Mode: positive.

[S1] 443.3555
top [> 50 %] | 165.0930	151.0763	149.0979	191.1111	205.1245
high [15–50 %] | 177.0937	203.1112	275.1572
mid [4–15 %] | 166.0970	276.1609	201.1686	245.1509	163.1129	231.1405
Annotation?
Ion formula C29H47O3+; adduct and structure open. This scan alone may not settle the call. Some main peaks are unassigned, so the spectrum may be mixed. tR 495 s.

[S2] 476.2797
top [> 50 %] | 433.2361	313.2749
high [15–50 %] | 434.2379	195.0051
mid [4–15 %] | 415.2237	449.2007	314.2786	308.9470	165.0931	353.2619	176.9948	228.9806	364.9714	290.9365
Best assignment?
Ion formula C21H44NNaO7P+; adduct and structure open. tR 424 s.

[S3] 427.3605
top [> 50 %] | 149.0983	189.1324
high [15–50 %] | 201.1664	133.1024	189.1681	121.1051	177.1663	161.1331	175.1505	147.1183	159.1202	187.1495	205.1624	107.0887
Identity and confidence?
Unassigned. tR 482 s.

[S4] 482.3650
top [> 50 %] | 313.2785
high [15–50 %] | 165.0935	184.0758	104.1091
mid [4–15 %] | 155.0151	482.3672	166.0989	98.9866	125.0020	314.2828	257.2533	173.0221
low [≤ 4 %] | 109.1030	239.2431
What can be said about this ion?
Tentative composition C24H53NO6P+. This scan alone may not settle the call. tR 462 s.

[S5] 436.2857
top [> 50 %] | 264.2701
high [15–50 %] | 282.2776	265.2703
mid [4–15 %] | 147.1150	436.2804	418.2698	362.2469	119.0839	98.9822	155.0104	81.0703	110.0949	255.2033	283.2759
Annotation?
Ion formula C21H43NO6P+; adduct and structure open. This scan alone may not settle the call. tR 401 s.

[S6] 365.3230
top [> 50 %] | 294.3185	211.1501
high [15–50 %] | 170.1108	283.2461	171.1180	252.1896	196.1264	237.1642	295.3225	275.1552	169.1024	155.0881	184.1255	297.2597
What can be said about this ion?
No annotation. tR 499 s.

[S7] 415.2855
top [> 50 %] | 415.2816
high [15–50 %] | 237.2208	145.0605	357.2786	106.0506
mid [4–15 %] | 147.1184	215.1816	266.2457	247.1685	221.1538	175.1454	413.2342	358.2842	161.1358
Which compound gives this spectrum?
Ion formula C24H40NaO4+; adduct and structure open. This scan alone may not settle the call. tR 408 s.

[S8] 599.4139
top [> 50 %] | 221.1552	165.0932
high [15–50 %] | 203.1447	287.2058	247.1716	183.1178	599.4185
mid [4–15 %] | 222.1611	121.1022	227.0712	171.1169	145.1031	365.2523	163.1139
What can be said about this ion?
Tentative composition C40H55O4+. The call may need more than this one scan. tR 504 s.

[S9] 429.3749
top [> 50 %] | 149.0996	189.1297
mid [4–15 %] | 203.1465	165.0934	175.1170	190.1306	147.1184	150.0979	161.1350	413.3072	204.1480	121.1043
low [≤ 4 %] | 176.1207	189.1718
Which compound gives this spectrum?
Tentative composition C29H49O2+. This scan alone may not settle the call. Some main peaks are unassigned, so the spectrum may be mixed. tR 456 s.

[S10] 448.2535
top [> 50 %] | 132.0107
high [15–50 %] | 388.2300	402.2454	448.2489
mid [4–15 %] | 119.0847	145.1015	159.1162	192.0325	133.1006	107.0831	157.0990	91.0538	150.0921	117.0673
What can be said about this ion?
Neutral losses: CH2O2 to 402.2454. Low-mass fragments fit 159.1162 C12H15+, 145.1015 C11H13+, 133.1006 C10H13+, 119.0847 C9H11+, 91.0538 C7H7+. tR 382 s.

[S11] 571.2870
top [> 50 %] | 201.0578	286.1510 [C13H22N2O5+•]
high [15–50 %] | 112.0773	458.2017	260.1313 [C18H16N2+•]	571.2852 [C34H39N2O6+ precursor]	459.2076 [C31H27N2O2+]	135.0445 [C8H7O2+]	284.1310 [C20H16N2+•]	175.0438	310.1501	130.0888	373.1111	486.2004 [C30H30O6+•]
What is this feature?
Ion formula C34H39N2O6+; adduct and structure open. Class: Benzodioxoles. This scan alone may not settle the call. tR 473 s.

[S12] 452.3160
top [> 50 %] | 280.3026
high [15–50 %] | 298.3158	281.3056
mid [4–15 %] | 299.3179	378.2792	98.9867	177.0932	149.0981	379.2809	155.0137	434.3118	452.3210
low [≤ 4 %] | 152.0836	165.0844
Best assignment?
Ion formula C22H47NO6P+; adduct and structure open. This scan alone may not settle the call. tR 481 s.

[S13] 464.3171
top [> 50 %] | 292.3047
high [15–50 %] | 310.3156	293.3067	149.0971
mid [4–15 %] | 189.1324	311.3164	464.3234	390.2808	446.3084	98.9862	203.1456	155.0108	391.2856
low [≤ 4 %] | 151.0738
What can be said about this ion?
Ion formula C23H47NO6P+; adduct and structure open. This scan alone may not settle the call. tR 470 s.

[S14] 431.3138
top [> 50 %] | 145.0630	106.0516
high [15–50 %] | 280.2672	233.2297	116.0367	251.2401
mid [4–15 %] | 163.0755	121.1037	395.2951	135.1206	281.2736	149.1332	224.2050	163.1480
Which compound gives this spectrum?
Tentative composition C22H43N2O6+. The call may need more than this one scan. Some main peaks are unassigned, so the spectrum may be mixed. tR 442 s.

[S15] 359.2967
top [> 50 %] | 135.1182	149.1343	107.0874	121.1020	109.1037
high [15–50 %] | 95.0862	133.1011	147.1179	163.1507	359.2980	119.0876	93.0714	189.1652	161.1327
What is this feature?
Ion formula C24H39O2+; adduct and structure open. This scan alone may not settle the call. tR 503 s.

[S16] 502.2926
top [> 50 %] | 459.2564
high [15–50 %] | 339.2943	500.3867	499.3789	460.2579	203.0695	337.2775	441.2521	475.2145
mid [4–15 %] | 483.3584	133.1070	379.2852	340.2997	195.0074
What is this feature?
Ion formula C23H46NNaO7P+; adduct and structure open. This scan alone may not settle the call. tR 445 s.

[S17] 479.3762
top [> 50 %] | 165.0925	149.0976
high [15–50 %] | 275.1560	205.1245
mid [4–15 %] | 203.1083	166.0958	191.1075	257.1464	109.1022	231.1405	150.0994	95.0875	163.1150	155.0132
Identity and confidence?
Tentative composition C29H51O5+. The call may need more than this one scan. Some main peaks are unassigned, so the spectrum may be mixed. tR 495 s.

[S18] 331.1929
top [> 50 %] | 215.1074
high [15–50 %] | 285.1843 [C19H25O2+]	191.1068 [C12H15O2+]	267.1738 [C19H23O+]	225.1281	197.0965 [C14H13O+]	173.0601 [C11H9O2+]	243.1378 [C16H19O2+]	229.1219 [C15H17O2+]	216.1099
mid [4–15 %] | 205.1215 [C13H17O2+]	203.1063 [C13H15O2+]	286.1898	200.0829
What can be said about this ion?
Ion formula C20H27O4+; adduct and structure open. Class: Prenol lipids. tR 411 s.

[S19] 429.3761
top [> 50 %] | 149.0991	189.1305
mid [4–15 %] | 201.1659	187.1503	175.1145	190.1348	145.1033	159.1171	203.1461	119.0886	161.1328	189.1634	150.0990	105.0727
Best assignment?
Ion formula C29H49O2+; adduct and structure open. This scan alone may not settle the call. Some main peaks are unassigned, so the spectrum may be mixed. tR 482 s.

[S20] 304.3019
top [> 50 %] | 212.2372 [C14H30N+]	91.0545 [C7H7+]
high [15–50 %] | 304.3020 [C21H38N+ precursor]	213.2407
mid [4–15 %] | 92.0584
low [≤ 4 %] | 180.1054	117.0696
Which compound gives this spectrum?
[M]+ of C21H38N; probably Benzododecinium, CCCCCCCCCCCC[N+](C)(C)Cc1ccccc1 or a near isomer. Class: Benzene and substituted derivatives. tR 408 s.
Chance of each structure for C21H38N [M]+: Benzododecinium, CCCCCCCCCCCC[N+](C)(C)Cc1ccccc1 0.81; none of these 0.19

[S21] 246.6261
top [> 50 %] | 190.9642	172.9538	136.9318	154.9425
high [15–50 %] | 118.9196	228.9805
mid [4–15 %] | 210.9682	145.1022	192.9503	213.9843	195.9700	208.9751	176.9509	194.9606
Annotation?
Likely inorganic or metal-containing ion. tR 425 s.

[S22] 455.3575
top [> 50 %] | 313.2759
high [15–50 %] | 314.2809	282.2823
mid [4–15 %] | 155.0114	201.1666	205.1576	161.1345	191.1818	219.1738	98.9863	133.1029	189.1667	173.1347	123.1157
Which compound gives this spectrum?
Tentative composition C30H47O3+. This scan alone may not settle the call. tR 430 s.

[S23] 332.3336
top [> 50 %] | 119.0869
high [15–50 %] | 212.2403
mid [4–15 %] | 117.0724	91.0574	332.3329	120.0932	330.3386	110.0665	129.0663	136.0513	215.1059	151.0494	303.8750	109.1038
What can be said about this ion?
Ion formula C23H42N+; adduct and structure open. This scan alone may not settle the call. tR 466 s.

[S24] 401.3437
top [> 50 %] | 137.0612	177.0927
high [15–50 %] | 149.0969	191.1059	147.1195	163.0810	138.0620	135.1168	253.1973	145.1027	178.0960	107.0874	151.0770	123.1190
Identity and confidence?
Tentative composition C27H45O2+. tR 492 s.

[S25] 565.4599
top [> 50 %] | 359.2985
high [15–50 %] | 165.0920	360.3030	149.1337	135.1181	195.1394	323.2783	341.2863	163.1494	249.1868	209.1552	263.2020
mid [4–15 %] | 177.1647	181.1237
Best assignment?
Unknown. tR 504 s.

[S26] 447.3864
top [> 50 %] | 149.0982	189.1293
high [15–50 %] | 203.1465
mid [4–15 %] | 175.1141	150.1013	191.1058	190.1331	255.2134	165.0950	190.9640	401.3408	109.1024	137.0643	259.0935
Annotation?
Tentative composition C29H51O3+. This ion alone may not settle the call. Some main peaks are unassigned, so the spectrum may be mixed. tR 483 s.

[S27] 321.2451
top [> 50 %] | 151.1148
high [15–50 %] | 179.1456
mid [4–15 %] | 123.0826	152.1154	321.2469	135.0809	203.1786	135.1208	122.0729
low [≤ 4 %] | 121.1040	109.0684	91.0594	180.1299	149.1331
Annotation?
Tentative composition C20H33O3+. The call may need more than this one scan. Some main peaks are unassigned, so the spectrum may be mixed. tR 469 s.

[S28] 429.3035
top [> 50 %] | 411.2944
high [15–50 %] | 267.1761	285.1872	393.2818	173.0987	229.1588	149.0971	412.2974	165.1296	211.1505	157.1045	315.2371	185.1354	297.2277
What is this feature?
Ion formula C27H41O4+; adduct and structure open. This scan alone may not settle the call. tR 488 s.

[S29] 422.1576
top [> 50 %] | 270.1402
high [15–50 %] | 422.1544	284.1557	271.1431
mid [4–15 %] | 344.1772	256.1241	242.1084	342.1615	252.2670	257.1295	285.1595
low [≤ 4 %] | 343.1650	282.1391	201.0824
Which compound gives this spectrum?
Ion formula C20H25FN3O4S+; adduct and structure open. tR 399 s.

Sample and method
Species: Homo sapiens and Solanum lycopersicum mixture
Instrument: maXis
Extract: 70/30 methanol/water, SPE Oasis HLB
Serum percent: 0
Material: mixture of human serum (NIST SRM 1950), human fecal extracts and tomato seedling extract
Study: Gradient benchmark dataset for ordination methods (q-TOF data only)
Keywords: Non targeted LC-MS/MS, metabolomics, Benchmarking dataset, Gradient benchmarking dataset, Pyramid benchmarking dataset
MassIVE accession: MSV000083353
